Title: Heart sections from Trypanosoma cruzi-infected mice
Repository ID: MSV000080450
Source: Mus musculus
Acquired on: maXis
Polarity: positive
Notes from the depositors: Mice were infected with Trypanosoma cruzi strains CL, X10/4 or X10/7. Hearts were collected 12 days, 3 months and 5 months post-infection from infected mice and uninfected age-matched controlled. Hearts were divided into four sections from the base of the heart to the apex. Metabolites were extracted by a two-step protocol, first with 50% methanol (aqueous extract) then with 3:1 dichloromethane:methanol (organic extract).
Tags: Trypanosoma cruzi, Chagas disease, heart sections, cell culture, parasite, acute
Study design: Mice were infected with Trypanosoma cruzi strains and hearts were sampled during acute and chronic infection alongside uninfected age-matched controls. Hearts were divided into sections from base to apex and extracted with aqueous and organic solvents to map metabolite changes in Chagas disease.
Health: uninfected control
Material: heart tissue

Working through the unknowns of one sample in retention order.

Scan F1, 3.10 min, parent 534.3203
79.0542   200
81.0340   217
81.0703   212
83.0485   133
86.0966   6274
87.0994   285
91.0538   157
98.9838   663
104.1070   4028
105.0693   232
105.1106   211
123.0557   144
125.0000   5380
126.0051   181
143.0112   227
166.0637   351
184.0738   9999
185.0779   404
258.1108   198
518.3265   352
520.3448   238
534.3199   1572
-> Probably PC 18:2, C26H48NO8P, as [M+H]+.

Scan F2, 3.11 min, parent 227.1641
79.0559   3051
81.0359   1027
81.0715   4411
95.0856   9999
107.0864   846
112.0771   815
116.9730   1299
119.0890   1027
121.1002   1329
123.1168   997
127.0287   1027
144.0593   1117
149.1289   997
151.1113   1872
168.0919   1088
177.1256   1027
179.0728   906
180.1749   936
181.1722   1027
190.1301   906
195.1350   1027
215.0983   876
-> Ion C13H23O3+, likely [M+H]+ of C13H22O3; structure open.
Structure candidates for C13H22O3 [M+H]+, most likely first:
  14% Fresh decan-2-one, CC1CCC(C(C)C)C2(C1)OC(=O)C(C)O2
  4% COC(=O)CC(O)C1CCC2CC1C2(C)C
  82% none of these

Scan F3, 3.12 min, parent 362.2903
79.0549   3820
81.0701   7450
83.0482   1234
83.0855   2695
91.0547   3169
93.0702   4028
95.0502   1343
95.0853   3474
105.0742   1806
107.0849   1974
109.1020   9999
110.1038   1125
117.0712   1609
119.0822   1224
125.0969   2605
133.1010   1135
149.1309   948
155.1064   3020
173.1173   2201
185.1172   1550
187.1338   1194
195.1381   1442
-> Probably FA 18:1;O3 methyl ester, C19H36O5, as [M+NH4]+.

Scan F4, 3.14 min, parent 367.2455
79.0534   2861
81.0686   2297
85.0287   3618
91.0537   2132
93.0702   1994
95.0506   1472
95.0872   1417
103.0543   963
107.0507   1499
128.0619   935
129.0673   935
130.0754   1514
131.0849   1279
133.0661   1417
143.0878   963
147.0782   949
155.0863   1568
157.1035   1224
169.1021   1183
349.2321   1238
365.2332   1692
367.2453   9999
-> Probably FA 18:1;O3 methyl ester, C19H36O5, as [M+Na]+. Another ion of the same compound would help confirm this.

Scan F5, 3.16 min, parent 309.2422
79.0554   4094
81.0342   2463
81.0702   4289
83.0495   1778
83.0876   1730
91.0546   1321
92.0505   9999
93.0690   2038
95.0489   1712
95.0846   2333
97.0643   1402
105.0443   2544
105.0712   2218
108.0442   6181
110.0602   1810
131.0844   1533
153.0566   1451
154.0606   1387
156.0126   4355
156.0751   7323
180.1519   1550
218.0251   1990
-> Ion formula probably C19H33O3+. A better scan would help confirm this. Much of the strong signal is not assigned to this ion.

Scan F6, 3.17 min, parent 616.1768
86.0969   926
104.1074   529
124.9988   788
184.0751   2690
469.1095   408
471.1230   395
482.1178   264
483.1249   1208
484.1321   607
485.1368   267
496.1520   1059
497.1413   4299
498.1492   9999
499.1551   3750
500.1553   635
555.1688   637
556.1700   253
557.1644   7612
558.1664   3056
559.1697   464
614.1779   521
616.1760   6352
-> Low-mass fragments fit 104.1074 C5H14NO+, 86.0969 C5H12N+. Formula: undetermined. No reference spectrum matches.

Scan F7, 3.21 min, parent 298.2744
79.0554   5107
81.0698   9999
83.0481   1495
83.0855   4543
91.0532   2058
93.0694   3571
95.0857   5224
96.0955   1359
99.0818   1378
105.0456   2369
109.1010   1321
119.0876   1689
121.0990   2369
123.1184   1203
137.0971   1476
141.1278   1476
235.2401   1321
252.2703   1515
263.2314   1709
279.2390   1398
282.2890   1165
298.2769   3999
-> Precursor loses CH2O2 to 252.2703. Ion C18H36NO2+, likely [M+H]+ of C18H35NO2; structure open.

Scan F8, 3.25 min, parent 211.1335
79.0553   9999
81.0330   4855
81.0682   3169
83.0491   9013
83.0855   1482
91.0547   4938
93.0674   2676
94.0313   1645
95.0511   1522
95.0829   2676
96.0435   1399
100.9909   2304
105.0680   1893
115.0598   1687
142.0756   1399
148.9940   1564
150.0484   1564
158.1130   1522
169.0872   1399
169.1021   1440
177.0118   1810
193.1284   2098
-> Precursor loses C3H6 to 169.0872. Composition C12H19O3+; not identified further. Much of the strong signal is not assigned to this ion.

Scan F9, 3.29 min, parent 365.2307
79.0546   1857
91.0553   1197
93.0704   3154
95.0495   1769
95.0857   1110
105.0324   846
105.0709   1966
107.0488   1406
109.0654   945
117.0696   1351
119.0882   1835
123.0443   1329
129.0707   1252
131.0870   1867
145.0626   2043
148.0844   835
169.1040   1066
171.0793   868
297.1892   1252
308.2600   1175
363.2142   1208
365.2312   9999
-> Ion C19H34NaO5+, likely [M+Na]+ of C19H34O5; structure open. Another ion of the same compound would help confirm this.

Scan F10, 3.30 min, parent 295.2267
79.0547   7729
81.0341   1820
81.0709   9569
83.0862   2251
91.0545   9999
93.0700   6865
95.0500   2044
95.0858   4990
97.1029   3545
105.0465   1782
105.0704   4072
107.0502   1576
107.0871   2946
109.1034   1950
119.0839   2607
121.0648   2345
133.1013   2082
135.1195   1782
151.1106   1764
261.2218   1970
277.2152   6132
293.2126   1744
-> Precursor loses H2O to 277.2152. Composition C18H31O3+; not identified further. A better scan would help confirm this.

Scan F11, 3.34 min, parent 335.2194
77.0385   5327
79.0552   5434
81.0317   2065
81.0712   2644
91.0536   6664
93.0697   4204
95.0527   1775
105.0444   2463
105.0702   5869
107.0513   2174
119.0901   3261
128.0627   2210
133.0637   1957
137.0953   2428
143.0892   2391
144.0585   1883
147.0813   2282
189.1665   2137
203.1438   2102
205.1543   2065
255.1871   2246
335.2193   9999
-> Low-mass fragments fit 105.0702 C8H9+, 81.0712 C6H9+, 79.0552 C6H7+. Formula: undetermined. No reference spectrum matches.

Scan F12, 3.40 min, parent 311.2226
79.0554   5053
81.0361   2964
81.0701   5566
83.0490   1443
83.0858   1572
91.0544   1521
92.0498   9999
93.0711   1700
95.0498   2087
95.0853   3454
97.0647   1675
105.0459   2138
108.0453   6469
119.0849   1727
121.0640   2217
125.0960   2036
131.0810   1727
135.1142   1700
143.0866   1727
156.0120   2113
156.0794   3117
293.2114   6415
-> Precursor loses H2O to 293.2114. Ion formula probably C18H31O4+.

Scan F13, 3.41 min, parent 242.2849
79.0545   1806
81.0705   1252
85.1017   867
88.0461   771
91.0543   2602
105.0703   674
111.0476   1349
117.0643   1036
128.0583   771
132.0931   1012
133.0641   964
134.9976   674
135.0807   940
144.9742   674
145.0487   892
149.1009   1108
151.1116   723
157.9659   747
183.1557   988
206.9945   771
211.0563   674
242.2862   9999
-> Ion formula probably C16H36N+.

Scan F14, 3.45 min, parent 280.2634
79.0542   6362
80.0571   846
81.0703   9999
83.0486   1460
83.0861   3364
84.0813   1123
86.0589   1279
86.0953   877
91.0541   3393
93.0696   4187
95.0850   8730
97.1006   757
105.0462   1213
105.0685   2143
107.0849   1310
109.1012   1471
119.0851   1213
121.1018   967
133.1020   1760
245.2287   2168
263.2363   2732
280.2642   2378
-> Precursor loses NH3 to 263.2363. Composition C18H34NO+; not identified further.

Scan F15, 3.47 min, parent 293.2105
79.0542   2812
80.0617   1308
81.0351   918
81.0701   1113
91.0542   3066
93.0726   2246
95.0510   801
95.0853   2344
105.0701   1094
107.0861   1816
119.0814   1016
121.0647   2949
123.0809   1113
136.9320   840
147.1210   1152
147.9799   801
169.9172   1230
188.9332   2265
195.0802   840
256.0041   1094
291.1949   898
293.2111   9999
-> Ion formula probably C18H29O3+.
